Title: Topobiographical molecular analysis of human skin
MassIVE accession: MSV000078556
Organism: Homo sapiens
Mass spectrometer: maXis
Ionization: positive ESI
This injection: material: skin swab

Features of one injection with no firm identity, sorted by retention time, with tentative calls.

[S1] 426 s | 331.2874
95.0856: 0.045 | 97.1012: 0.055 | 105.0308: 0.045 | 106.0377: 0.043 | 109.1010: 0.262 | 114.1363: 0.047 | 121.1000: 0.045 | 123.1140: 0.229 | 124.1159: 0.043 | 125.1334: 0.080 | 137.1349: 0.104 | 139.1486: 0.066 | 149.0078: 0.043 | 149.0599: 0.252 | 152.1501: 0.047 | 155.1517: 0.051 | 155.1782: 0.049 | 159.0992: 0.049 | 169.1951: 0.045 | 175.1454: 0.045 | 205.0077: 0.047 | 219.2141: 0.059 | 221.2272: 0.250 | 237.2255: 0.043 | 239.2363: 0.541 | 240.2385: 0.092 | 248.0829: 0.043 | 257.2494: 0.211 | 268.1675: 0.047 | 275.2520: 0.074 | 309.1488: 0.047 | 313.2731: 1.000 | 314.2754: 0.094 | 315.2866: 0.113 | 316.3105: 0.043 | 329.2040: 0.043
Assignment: Ion C19H39O4+, likely [M+H]+ of C19H38O4; structure open. Confidence 0.77.
Fragment ions: 95.0856 C7H11+; 97.1012 C7H13+; 109.1010 C8H13+; 121.1000 C9H13+; 125.1334 C9H17+; 139.1486 C10H19+; 155.1782 C11H23+; 159.0992 C8H15O3+; 169.1951 C12H25+; 175.1454 C13H19+; 221.2272 C16H29+; 239.2363 C16H31O+ (loss of C3H8O3); 313.2731 C19H37O3+ (loss of H2O)

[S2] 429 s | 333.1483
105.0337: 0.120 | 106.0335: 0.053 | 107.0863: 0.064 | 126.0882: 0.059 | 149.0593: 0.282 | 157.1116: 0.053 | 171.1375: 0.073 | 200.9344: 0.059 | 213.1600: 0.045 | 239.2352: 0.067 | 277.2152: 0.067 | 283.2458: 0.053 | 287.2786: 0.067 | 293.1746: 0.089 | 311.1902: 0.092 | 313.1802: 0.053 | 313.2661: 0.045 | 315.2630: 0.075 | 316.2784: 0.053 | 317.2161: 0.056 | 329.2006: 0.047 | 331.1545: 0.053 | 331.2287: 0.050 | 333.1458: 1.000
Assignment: The ion is C20H22NaO3+. Another ion of the same compound would help confirm this.

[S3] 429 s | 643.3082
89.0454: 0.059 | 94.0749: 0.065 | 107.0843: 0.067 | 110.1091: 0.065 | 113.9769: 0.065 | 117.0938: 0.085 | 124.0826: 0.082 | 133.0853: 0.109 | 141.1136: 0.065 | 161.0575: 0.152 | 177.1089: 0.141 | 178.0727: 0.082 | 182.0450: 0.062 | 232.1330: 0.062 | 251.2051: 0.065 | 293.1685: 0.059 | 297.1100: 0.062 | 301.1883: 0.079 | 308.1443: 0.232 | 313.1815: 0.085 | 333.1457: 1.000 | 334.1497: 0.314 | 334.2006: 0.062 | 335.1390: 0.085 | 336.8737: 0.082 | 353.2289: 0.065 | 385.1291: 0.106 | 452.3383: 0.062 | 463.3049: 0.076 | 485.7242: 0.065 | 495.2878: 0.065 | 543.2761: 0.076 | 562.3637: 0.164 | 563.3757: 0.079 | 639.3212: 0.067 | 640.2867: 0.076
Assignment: [2M+Na]+ of C20H22O3; a weak lead is Avobenzone, COc1ccc(C(=O)CC(=O)c2ccc(C(C)(C)C)cc2)cc1 or something close to it. Another ion of the same compound would help confirm this. Confidence 0.63.
Fragment ions: 293.1685 C15H26NaO4+; 313.1815 C20H25O3+; 543.2761 C34H39O6+
